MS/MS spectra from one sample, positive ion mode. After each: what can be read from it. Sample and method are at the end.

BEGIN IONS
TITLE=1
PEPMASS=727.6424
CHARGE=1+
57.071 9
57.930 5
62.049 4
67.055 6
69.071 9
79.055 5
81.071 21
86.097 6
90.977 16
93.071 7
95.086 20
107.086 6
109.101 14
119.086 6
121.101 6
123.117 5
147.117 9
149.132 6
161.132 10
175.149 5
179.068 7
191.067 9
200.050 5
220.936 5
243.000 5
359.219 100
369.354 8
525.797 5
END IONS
Low-mass fragments fit 119.086 C9H11+, 109.101 C8H13+, 107.086 C8H11+, 95.086 C7H11+, 93.071 C7H9+, 86.097 C5H12N+, 81.071 C6H9+. RT 22.9 min.

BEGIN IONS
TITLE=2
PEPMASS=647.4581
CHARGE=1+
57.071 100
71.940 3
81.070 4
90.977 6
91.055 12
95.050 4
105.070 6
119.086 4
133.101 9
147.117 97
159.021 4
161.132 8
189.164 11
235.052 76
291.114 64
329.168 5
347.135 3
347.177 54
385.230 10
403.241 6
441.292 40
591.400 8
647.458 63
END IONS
C42H64O3P+; most likely C42H63O3P as [M+H]+. No structure assigned. RT 23.0 min.

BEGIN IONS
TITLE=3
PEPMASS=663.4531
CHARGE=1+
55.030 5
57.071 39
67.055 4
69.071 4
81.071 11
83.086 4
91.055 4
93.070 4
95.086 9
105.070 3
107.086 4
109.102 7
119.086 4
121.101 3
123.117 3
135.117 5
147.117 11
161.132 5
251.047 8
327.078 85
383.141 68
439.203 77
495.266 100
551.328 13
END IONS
Composition C42H64O4P+; not identified further. RT 23.3 min.

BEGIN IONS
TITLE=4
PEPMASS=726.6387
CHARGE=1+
57.071 13 C4H9+
67.055 21 C5H7+
69.071 21 C5H9+
81.071 45 C6H9+
83.086 17 C6H11+
93.071 24 C7H9+
95.086 48 C7H11+
97.102 15 C7H13+
105.070 21 C8H9+
107.086 22 C8H11+
109.102 41 C8H13+
119.086 17 C9H11+
121.101 21
123.117 21 C9H15+
133.101 20
135.117 28
147.117 57
149.133 21 C11H17+
161.132 43
175.147 17
191.068 32
231.099 27
271.130 100
341.209 31
359.219 81
369.352 21
370.356 14
639.475 28
END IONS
Ion formula probably C47H84NO4+. RT 23.3 min.

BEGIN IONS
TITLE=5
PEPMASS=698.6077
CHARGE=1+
55.055 23 C4H7+
57.071 30 C4H9+
67.055 29 C5H7+
69.071 33 C5H9+
71.007 57
71.086 30 C5H11+
81.071 72 C6H9+
83.086 38 C6H11+
93.070 30 C7H9+
95.086 72 C7H11+
97.102 23 C7H13+
105.070 30 C8H9+
107.086 33 C8H11+
109.102 75 C8H13+
119.086 24 C9H11+
121.101 27
123.117 25 C9H15+
133.101 33
135.117 49
147.117 100
148.120 23
149.132 26 C11H17+
161.132 60
162.136 21
175.149 25 C13H19+
215.179 18
369.351 27
370.355 39
END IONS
C45H80NO4+; most likely C45H76O4 as [M+NH4]+. No structure assigned. Likely class: Steroids and steroid derivatives. RT 23.7 min.

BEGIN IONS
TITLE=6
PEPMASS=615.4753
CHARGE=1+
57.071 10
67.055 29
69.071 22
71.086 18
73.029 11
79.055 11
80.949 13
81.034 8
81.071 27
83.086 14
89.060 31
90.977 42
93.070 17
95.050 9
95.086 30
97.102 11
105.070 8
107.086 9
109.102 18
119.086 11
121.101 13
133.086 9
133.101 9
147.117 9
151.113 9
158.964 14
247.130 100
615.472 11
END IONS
Low-mass fragments fit 151.113 C10H15O+, 119.086 C9H11+, 109.102 C8H13+, 107.086 C8H11+, 105.070 C8H9+, 97.102 C7H13+, 95.086 C7H11+, 95.050 C6H7O+, 93.070 C7H9+, 89.060 C4H9O2+, 83.086 C6H11+, 81.034 C5H5O+, 73.029 C3H5O2+, 67.055 C5H7+. Possible markers: 89.060 (polyethylene glycol unit). RT 24.0 min.

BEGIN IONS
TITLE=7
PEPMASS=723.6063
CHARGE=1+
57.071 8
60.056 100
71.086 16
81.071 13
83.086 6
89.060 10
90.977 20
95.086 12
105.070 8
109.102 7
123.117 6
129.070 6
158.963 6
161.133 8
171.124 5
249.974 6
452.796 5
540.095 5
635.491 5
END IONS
Low-mass fragments fit 171.124 C7H15N4O+, 129.070 C10H9+, 123.117 C9H15+, 109.102 C8H13+, 105.070 C8H9+, 95.086 C7H11+, 89.060 C4H9O2+, 83.086 C6H11+, 81.071 C6H9+, 71.086 C5H11+. RT 24.1 min.

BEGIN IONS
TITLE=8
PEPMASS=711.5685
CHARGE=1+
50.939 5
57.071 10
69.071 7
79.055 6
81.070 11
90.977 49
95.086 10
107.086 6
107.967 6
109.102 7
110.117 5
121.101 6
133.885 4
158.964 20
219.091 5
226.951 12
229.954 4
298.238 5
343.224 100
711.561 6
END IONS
Low-mass fragments fit 109.102 C8H13+, 107.086 C8H11+, 95.086 C7H11+, 81.070 C6H9+, 79.055 C6H7+, 69.071 C5H9+. RT 24.9 min.

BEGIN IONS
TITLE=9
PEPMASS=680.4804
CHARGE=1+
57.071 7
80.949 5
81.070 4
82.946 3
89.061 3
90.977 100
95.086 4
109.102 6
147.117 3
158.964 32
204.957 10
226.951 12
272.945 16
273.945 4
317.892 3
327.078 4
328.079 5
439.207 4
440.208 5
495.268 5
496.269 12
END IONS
Ion formula probably C42H67NO4P+. Another ion of the same compound would help confirm this. Much of the strong signal is not assigned to this ion. RT 25.0 min.

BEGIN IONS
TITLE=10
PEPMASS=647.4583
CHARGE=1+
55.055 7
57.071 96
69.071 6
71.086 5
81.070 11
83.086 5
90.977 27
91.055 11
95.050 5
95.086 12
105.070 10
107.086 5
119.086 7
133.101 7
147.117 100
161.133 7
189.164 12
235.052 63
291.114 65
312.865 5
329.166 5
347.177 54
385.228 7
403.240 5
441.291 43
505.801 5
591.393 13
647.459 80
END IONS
C42H64O3P+; most likely C42H63O3P as [M+H]+. No structure assigned. RT 25.3 min.

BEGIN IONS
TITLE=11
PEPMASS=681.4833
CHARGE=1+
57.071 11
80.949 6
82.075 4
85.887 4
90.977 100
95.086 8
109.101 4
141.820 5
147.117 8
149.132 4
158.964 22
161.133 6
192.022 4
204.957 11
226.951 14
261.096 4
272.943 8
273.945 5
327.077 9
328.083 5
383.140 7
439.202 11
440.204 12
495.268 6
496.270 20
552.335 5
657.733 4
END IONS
Low-mass fragments fit 95.086 C7H11+. RT 26.2 min.

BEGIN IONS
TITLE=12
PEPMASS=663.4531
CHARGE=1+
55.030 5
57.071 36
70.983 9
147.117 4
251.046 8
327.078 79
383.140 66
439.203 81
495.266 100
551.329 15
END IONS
Composition C42H64O4P+; not identified further. RT 26.5 min.

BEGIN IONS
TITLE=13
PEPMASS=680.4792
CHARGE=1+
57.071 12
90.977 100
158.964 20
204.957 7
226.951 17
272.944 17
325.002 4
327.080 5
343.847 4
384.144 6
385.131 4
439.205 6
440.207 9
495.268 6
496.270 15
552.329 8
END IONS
Composition C42H67NO4P+; not identified further. Another ion of the same compound would help confirm this. Much of the strong signal is not assigned to this ion. RT 26.5 min.

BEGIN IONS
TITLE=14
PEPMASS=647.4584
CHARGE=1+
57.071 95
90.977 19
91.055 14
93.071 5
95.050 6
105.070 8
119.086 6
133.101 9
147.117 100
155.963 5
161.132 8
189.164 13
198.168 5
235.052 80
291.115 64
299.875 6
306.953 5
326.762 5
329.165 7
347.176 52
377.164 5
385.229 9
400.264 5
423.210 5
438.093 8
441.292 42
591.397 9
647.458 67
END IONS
C42H64O3P+; most likely C42H63O3P as [M+H]+. No structure assigned. RT 27.4 min.

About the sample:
Study organism: Homo sapiens
Acquired on: Q Exactive Plus
Data set: Epilipidomics platform for holistic profiling of oxidized complex lipids in blood plasma of obese individuals
